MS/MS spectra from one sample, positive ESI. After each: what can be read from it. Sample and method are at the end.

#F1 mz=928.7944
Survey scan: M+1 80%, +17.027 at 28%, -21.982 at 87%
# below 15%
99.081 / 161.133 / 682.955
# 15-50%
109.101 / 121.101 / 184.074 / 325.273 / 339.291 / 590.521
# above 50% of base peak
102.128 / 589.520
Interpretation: Ion formula probably C58H106NO7+. (p = 0.63). tR 20.3 min. Energy setting: 30.
Fragment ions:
589.520 C38H69O4+
339.291 C24H37N+•
325.273 C20H37O3+
121.101 C9H13+
109.101 C8H13+

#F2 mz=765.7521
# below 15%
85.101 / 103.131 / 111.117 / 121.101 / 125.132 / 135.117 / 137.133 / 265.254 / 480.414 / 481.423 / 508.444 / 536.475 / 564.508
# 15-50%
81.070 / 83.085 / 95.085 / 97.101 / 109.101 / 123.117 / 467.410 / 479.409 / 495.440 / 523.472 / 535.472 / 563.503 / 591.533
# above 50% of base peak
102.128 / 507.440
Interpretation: By mass alone: 125.132 C9H17+, 123.117 C9H15+, 121.101 C9H13+, 111.117 C8H15+, 109.101 C8H13+, 102.128 C6H16N+, 97.101 C7H13+, 95.085 C7H11+, 85.101 C6H13+, 83.085 C6H11+, 81.070 C6H9+. Formula: undetermined. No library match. The spectrum may be mixed. tR 20.3 min. Energy setting: 30.

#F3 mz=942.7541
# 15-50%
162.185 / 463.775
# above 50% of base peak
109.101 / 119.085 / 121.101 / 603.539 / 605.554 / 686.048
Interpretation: Ion formula probably C61H100NO6+. The spectrum may be mixed. tR 20.3 min. Energy setting: 30.

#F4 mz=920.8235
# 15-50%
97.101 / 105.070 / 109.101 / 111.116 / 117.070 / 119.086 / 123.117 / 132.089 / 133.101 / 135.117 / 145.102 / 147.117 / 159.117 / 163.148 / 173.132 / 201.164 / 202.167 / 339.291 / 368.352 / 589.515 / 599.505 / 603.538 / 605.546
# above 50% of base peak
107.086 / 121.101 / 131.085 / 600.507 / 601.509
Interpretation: By mass alone: 173.132 C13H17+, 131.085 C10H11+, 121.101 C9H13+, 119.086 C9H11+, 117.070 C9H9+, 111.116 C8H15+, 109.101 C8H13+, 107.086 C8H11+, 97.101 C7H13+. Formula: undetermined. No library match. The spectrum may be mixed. tR 20.3 min. Energy setting: 30.

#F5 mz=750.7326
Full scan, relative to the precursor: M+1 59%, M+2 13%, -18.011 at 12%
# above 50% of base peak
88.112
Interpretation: Ion formula probably C48H96NO4+. A better scan would help confirm this. (p = 0.84). tR 20.3 min. Energy setting: 30.

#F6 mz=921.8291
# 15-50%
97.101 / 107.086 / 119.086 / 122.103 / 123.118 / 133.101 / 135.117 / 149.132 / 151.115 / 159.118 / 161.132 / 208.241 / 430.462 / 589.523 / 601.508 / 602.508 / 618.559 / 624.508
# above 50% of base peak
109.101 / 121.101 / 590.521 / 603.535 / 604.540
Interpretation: By mass alone: 161.132 C12H17+, 149.132 C11H17+, 135.117 C10H15+, 133.101 C10H13+, 121.101 C9H13+, 109.101 C8H13+, 97.101 C7H13+. Formula: undetermined. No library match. The spectrum may be mixed. tR 20.3 min. Energy setting: 30.

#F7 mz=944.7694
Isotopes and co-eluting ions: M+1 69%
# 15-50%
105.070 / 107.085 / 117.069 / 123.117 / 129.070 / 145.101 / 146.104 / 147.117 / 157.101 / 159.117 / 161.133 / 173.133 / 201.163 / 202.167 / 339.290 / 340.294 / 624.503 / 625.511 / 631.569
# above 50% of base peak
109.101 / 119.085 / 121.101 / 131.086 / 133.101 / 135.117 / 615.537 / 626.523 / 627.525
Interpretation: The ion is C61H102NO6+. (p = 0.98). tR 20.3 min. Energy setting: 30.
Fragment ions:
615.537 C43H69NO+•
339.290 C24H37N+•
201.163 C15H21+
173.133 C13H17+
161.133 C12H17+
159.117 C12H15+
157.101 C12H13+
147.117 C11H15+
145.101 C11H13+
135.117 C10H15+
133.101 C10H13+
131.086 C10H11+
129.070 C10H9+
123.117 C9H15+
121.101 C9H13+
119.085 C9H11+
117.069 C9H9+
109.101 C8H13+
107.085 C8H11+
105.070 C8H9+

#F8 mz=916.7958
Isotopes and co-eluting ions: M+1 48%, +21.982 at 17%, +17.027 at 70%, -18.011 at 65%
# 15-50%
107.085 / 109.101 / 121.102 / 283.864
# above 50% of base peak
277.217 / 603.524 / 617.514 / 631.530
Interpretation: Ion formula probably C57H106NO7+. (p = 0.55). tR 20.2 min. Energy setting: 30.
Fragment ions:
631.530 C40H71O5+
617.514 C39H69O5+
277.217 C18H29O2+
121.102 C9H13+
109.101 C8H13+
107.085 C8H11+

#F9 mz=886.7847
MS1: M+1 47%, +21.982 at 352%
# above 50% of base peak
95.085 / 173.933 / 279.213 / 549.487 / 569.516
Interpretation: Ion formula probably C56H104NO6+. A better scan would help confirm this. (p = 0.83). tR 20.3 min. Energy setting: 30.
Fragment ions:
569.516 C38H67NO2+•
549.487 C35H65O4+
95.085 C7H11+

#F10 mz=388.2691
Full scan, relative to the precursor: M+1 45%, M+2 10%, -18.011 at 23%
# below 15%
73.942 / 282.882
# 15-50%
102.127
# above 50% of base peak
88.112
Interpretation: Ion formula probably C20H38NO6+. A better scan would help confirm this. (p = 0.79). tR 20.3 min. Energy setting: 30.
Fragment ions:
102.127 C6H16N+
88.112 C5H14N+

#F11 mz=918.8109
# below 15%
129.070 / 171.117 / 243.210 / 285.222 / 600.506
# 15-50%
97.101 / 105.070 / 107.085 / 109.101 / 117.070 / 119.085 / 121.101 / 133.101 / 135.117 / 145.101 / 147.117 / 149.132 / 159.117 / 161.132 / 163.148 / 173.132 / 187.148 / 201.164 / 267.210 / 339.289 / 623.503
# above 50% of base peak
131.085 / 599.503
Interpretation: By mass alone: 173.132 C13H17+, 171.117 C13H15+, 163.148 C12H19+, 161.132 C12H17+, 159.117 C12H15+, 149.132 C11H17+, 147.117 C11H15+, 145.101 C11H13+, 135.117 C10H15+, 133.101 C10H13+, 131.085 C10H11+, 129.070 C10H9+, 121.101 C9H13+, 119.085 C9H11+, 117.070 C9H9+, 109.101 C8H13+, 107.085 C8H11+, 105.070 C8H9+, 97.101 C7H13+. Formula: undetermined. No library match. The spectrum may be mixed. tR 20.3 min. Energy setting: 30.

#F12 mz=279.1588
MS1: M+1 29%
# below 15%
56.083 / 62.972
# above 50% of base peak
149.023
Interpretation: Likely formula C16H22O4 ([M+H]+, ion C16H23O4+). (p = 0.72). tR 20.3 min. Energy setting: 30.
Fragment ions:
149.023 C8H5O3+
Chance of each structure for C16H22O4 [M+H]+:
26% Dibutyl phthalate, CCCCOC(=O)c1ccccc1C(=O)OCCCC
6% Octyl hydrogen phthalate, CCCCCCCCOC(=O)c1ccccc1C(=O)O
5% Diisobutyl phthalate, CC(C)COC(=O)c1ccccc1C(=O)OCC(C)C
63% something else

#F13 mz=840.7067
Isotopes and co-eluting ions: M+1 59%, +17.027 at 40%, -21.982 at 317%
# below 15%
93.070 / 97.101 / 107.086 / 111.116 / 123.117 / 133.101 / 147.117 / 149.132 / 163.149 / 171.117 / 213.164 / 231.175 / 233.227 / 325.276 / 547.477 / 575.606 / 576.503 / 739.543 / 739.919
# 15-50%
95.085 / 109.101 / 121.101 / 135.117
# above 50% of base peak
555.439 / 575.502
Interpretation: Ion formula probably C53H94NO6+. tR 20.3 min. Energy setting: 30.
Fragment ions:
575.502 C37H67O4+
555.439 C36H59O4+
231.175 C16H23O+
213.164 C16H21+
171.117 C13H15+
163.149 C12H19+
149.132 C11H17+
147.117 C11H15+
135.117 C10H15+
133.101 C10H13+
123.117 C9H15+
121.101 C9H13+
111.116 C8H15+
109.101 C8H13+
107.086 C8H11+
97.101 C7H13+
95.085 C7H11+
93.070 C7H9+

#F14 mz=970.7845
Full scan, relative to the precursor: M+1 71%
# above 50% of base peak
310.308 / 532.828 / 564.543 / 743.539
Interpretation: Ion formula probably C63H104NO6+. A better scan would help confirm this. tR 20.2 min. Energy setting: 30.

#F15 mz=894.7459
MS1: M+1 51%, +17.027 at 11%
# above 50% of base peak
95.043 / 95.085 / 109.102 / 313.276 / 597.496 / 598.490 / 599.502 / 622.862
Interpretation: Ion formula probably C57H98NO6+. The selected precursor is its M+2 isotope peak. (p = 0.75). tR 20.2 min. Energy setting: 30.

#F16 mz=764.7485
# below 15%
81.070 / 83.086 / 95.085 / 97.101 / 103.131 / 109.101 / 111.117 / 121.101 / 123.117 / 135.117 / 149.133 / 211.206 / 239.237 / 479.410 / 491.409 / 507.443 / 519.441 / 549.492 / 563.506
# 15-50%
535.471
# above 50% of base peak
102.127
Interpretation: Ion formula probably C49H98NO4+. (p = 0.52) The spectrum may be mixed. tR 20.3 min. Energy setting: 30.
Fragment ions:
121.101 C9H13+
109.101 C8H13+
95.085 C7H11+
83.086 C6H11+
81.070 C6H9+

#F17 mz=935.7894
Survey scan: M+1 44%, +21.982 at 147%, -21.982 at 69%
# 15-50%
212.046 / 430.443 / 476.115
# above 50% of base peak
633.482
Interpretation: Ion formula probably C60H104NO6+. The selected precursor is its M+1 isotope peak. tR 20.3 min. Energy setting: 30.

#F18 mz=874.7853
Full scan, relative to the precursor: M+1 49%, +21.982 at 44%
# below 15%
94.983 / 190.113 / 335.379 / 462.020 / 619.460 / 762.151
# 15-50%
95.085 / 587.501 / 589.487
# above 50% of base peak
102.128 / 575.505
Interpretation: The ion is C55H104NO6+. tR 20.3 min. Energy setting: 30.

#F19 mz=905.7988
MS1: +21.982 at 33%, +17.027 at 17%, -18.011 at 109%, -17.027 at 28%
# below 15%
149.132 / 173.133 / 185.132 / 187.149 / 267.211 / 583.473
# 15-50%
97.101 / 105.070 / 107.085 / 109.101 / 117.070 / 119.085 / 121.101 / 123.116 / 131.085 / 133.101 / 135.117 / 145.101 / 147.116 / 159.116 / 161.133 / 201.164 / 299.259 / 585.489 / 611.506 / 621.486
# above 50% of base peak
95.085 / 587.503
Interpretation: Ion formula probably C56H106NO7+. tR 20.3 min. Energy setting: 30.

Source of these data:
Acquired on: Thermo Orbitrap ID-X Tribrid
Run type: pooled QC
Method: positive mode lipidomics, C18
This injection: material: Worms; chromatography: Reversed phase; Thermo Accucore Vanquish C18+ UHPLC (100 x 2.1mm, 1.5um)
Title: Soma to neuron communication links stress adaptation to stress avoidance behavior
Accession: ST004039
